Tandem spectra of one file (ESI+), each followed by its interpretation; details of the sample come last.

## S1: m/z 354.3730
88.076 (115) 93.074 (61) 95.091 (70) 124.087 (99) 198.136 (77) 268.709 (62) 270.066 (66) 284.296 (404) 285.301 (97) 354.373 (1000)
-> C23H48NO+; most likely C23H47NO as [M+H]+. No structure assigned. RT = 9.5 min

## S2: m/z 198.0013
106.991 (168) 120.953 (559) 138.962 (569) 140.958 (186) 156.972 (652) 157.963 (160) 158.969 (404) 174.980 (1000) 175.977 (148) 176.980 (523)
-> Reads as inorganic or metal-containing ion. This scan alone may not settle the call. RT = 0.7 min

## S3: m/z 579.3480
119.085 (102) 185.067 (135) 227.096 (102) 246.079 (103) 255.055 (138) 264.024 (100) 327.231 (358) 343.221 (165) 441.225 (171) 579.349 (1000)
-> By mass alone: 119.085 C9H11+. No formula scored well. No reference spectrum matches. RT = 13.6 min

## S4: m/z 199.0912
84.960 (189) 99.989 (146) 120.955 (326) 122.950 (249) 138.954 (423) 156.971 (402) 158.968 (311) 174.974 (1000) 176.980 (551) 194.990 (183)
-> No formula scored well. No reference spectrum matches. RT = 3.5 min

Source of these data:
Acquired on: maXis
Study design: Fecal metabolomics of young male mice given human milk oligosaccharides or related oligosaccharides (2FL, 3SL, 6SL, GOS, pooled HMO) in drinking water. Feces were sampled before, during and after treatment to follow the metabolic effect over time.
Run type: blank
Method: C18 reverse phase, positive ESI LC-MS/MS
Keywords: Metabolomics
